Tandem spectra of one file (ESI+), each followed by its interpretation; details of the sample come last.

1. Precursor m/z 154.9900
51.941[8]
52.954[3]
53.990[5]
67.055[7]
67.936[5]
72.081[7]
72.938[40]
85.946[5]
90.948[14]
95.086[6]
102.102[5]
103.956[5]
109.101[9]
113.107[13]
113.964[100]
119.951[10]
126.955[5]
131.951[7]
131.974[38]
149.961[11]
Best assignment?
Reads as inorganic or metal-containing ion. Elutes at 195 s.

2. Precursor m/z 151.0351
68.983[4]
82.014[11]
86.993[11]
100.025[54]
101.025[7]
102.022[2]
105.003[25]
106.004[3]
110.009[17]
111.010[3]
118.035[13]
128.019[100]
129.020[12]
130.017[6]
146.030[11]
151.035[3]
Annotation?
Likely magnesium adduct ion: MgC5H7N2O2+. Elutes at 183 s.

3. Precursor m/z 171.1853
55.055[2]
72.045[6]
72.081[6] = C4H10N+
83.086[2]
86.097[2]
88.953[4]
89.071[10]
97.008[2]
100.112[100] = C6H14N+
101.116[7]
107.951[2]
109.101[2]
113.107[8] = C6H13N2+
125.961[3]
128.143[8] = C8H18N+
130.008[2]
130.966[9]
142.146[29]
143.150[3]
148.018[3]
148.977[11]
149.940[3]
171.185[9] = C10H23N2+ (precursor)
Best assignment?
C10H23N2+; most likely C10H22N2 as [M+H]+. No structure assigned. Elutes at 187 s.
Possible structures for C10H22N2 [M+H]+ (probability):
N,N,N',N'-tetraethylethene-1,2-diamine, CCN(C=CN(CC)CC)CC: 17%
other: 83%

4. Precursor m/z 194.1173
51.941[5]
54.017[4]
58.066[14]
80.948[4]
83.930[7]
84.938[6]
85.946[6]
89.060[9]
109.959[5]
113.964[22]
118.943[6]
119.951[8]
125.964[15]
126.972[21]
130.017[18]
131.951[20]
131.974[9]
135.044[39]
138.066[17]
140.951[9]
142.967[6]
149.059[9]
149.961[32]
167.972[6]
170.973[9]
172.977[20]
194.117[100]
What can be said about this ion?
Composition C11H16NO2+; not identified further. This scan alone may not settle the call. Much of the strong signal is not assigned to this ion. Elutes at 196 s.

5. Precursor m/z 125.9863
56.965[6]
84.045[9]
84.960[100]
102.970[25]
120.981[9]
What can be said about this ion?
Likely calcium adduct ion: CaC3H4NO2+. Elutes at 193 s.

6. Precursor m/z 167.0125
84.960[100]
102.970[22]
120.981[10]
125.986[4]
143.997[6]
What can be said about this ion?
Reads as inorganic or metal-containing ion. Elutes at 189 s.

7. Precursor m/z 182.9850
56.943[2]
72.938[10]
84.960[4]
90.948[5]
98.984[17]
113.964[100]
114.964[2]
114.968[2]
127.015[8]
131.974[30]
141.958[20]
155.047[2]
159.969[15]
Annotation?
Reads as inorganic or metal-containing ion. Elutes at 180 s.

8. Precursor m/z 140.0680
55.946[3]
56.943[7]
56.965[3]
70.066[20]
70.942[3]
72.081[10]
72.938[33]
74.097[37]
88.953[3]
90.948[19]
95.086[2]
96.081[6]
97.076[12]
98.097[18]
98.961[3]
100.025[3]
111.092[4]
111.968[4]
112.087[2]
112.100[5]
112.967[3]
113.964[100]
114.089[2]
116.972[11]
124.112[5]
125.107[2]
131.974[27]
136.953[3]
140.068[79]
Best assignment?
Unassigned. Elutes at 203 s.

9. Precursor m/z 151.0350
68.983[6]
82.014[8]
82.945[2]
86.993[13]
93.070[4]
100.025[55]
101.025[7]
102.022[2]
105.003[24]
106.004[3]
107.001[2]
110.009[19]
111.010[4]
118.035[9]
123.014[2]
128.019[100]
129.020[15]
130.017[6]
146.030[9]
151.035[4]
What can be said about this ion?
Likely magnesium adduct ion: MgC5H7N2O2+. Elutes at 202 s.

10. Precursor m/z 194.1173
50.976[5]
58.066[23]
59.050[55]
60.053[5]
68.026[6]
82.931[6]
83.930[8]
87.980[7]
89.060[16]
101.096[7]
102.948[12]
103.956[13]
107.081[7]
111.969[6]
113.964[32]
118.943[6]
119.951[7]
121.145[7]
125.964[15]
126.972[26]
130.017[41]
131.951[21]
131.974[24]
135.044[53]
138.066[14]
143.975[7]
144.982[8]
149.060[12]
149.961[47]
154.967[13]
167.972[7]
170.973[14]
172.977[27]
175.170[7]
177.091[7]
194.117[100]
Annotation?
C11H16NO2+; most likely C11H15NO2 as [M+H]+. No structure assigned. Much of the strong signal is not assigned to this ion. Elutes at 185 s.

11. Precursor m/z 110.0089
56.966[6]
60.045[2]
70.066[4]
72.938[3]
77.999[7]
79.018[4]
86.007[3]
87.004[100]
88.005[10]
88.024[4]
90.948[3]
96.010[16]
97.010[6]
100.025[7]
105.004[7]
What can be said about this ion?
Likely magnesium adduct ion: MgC3H4NO2+. Elutes at 198 s.

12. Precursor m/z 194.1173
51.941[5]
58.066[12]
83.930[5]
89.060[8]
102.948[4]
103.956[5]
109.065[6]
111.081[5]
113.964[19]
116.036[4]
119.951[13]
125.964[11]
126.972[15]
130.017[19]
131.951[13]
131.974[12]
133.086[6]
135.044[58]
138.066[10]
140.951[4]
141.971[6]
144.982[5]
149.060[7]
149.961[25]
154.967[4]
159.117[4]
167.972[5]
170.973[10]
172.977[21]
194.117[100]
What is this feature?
Composition C11H16NO2+; not identified further. This scan alone may not settle the call. Elutes at 206 s.

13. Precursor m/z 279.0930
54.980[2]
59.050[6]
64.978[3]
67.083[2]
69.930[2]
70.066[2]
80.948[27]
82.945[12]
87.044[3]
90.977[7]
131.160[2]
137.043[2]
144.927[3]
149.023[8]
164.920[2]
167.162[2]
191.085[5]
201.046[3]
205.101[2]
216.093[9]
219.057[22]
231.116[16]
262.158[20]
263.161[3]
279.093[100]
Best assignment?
Composition C18H16OP+; not identified further. This scan alone may not settle the call. Elutes at 192 s.

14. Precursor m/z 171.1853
72.045[6]
72.081[7] = C4H10N+
83.086[3]
86.097[2]
88.953[4]
89.071[9]
97.008[2]
100.112[100] = C6H14N+
101.116[8]
107.951[2]
109.101[2]
113.107[7] = C6H13N2+
125.961[3]
128.143[8] = C8H18N+
130.966[6]
142.146[26]
143.150[3]
148.977[7]
149.940[3]
171.185[7] = C10H23N2+ (precursor)
Annotation?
C10H23N2+; most likely C10H22N2 as [M+H]+. No structure assigned. Elutes at 198 s.
Possible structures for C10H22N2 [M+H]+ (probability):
N,N,N',N'-tetraethylethene-1,2-diamine, CCN(C=CN(CC)CC)CC: 17%
other: 83%

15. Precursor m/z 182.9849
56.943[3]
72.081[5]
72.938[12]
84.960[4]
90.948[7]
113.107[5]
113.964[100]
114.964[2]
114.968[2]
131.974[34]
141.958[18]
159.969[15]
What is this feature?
Reads as inorganic or metal-containing ion. Elutes at 203 s.

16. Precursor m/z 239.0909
54.945[6]
55.077[5]
59.087[6]
62.982[10]
71.053[7]
89.060[8] = C4H9O2+
90.977[7]
100.112[19]
123.081[10] = C8H11O+
126.128[9]
137.060[7] = C8H9O2+
151.925[8]
167.154[9]
179.070[100] = C10H11O3+
180.074[7]
184.215[9]
197.102[8]
236.872[7]
239.091[10] = C12H15O5+ (precursor)
What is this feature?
Ion formula probably C12H15O5+. Elutes at 189 s.

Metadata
Organism: Homo sapiens
Acquired on: Q Exactive
Sample: material: blood plasma
Data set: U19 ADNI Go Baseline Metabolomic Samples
Tags: plasma
